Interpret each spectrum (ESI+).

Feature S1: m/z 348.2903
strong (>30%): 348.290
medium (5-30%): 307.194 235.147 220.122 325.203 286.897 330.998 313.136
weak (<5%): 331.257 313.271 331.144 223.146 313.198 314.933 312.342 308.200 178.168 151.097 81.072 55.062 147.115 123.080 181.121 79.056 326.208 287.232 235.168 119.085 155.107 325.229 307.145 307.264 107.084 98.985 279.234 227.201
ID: Tentative composition C22H38NO2+. This scan alone may not settle the call. Elutes at 2.0 min.

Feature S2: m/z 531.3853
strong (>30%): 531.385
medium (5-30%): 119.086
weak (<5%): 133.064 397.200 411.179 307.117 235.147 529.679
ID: Likely formula C27H56O8 ([M+Na]+, ion C27H56NaO8+). Likely class: Organooxygen compounds. Another ion of the same compound would help confirm this. Estimated probability 0.86. Elutes at 2.0 min.
Assigned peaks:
- 531.385 precursor
- 133.064 C9H9O+
- 119.086 C9H11+

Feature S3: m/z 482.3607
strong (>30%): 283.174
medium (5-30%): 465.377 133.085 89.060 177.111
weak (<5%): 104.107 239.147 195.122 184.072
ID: Tentative composition C24H53NO6P+. Elutes at 2.0 min.

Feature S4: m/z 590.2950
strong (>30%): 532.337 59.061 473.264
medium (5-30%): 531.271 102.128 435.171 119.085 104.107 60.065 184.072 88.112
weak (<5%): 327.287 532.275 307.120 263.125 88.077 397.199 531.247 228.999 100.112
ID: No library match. No confident formula. By mass alone: 119.085 C9H11+, 104.107 C5H14NO+, 102.128 C6H16N+, 88.112 C5H14N+. Elutes at 2.1 min.

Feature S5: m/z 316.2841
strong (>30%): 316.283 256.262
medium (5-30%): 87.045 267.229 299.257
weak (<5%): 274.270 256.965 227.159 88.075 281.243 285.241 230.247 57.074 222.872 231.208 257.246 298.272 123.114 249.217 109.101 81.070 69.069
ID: Tentative composition C18H38NO3+. Another ion of the same compound would help confirm this. Estimated probability 0.51. Elutes at 2.1 min.
Assigned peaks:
- 316.283 precursor
- 299.257 C18H35O3+ (NH3 lost)
- 285.241 C17H33O3+ (CH5N lost)
- 257.246 C16H33O2+ (C2H5NO lost)
- 256.262 C16H34NO+ (C2H4O2 lost)
- 230.247 C14H32NO+ (C4H6O2 lost)
- 88.075 C4H10NO+

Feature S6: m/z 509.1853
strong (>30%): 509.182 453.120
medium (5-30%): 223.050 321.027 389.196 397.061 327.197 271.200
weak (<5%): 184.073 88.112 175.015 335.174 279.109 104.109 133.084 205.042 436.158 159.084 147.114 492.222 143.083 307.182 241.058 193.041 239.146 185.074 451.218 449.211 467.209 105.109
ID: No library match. No confident formula. Precursor loses C4H8 to 453.120. By mass alone: 88.112 C5H14N+. Elutes at 2.1 min.

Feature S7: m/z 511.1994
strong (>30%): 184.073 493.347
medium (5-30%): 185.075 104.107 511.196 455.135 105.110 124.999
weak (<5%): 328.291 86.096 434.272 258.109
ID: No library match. No confident formula. Precursor loses C4H8 to 455.135. By mass alone: 104.107 C5H14NO+. Elutes at 2.1 min.

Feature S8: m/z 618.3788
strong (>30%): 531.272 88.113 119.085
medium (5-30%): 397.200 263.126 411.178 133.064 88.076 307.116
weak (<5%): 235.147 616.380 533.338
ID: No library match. No confident formula. By mass alone: 119.085 C9H11+, 88.076 C4H10NO+. Elutes at 2.1 min.

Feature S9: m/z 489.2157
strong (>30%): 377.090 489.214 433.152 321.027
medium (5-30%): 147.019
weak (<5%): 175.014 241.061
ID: Tentative composition C23H39O7P2+. Another ion of the same compound would help confirm this. Estimated probability 0.74. Elutes at 2.1 min.
Assigned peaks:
- 489.214 precursor
- 433.152 C19H31O7P2+ (C4H8 lost)
- 377.090 C15H23O7P2+
- 321.027 C11H15O7P2+
- 147.019 C5H8O3P+

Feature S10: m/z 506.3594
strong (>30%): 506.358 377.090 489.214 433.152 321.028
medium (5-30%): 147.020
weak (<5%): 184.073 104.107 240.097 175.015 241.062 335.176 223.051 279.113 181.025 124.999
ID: Tentative composition C26H53NO6P+. Much of the strong signal is not assigned to this ion. Elutes at 2.1 min.

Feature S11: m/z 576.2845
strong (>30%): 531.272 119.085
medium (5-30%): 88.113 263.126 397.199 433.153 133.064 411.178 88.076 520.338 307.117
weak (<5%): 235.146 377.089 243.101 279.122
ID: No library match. No confident formula. By mass alone: 119.085 C9H11+, 88.113 C5H14N+, 88.076 C4H10NO+. Elutes at 2.1 min.

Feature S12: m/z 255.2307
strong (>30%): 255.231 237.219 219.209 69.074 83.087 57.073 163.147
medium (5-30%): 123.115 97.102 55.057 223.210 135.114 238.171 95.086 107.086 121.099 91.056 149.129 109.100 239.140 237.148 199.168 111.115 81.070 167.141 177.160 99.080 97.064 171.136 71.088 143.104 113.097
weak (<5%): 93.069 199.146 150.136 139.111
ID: The ion is C16H31O2+. Elutes at 2.2 min.

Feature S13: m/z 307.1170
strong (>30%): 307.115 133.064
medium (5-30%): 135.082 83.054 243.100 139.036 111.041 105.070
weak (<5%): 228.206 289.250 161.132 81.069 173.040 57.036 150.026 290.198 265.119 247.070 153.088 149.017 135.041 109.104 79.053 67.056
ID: The ion is C16H19O6+. This scan alone may not settle the call. Estimated probability 0.95. Elutes at 2.2 min.
Assigned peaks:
- 307.115 precursor
- 243.100 C15H15O3+ (CH2O2 + H2O lost)
- 161.132 C12H17+
- 133.064 C9H9O+
- 105.070 C8H9+
- 81.069 C6H9+

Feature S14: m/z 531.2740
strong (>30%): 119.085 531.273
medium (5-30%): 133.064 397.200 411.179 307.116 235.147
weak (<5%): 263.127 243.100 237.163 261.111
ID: Tentative composition C33H39O6+. Another ion of the same compound would help confirm this. Estimated probability 0.67. Elutes at 2.2 min.
Assigned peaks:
- 531.273 precursor
- 411.179 C24H27O6+
- 397.200 C24H29O5+
- 307.116 C16H19O6+
- 263.127 C15H19O4+
- 235.147 C18H19+
- 133.064 C9H9O+
- 119.085 C9H11+

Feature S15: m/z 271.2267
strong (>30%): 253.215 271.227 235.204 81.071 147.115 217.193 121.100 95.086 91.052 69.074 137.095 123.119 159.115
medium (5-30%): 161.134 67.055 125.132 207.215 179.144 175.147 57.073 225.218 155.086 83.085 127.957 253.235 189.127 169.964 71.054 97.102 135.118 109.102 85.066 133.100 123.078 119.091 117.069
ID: The ion is C16H31O3+. Elutes at 2.2 min.

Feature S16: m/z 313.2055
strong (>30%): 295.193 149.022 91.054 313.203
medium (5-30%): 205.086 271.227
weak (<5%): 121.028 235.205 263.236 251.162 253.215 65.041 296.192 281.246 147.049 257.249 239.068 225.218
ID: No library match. No confident formula. Precursor loses H2O to 295.193. By mass alone: 91.054 C7H7+. Elutes at 2.2 min.

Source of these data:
Sample origin: Ovis aries
Study design: Pregnant sheep were exposed to three doses of bisphenol A (BPA) during gestation, and plasma lipid profiles were compared with untreated controls. The aim is to test whether gestational BPA exposure alters circulating free fatty acids and causes dyslipidemia.
Treatment: gestational BPA
Dose: medium
Material: plasma
Title: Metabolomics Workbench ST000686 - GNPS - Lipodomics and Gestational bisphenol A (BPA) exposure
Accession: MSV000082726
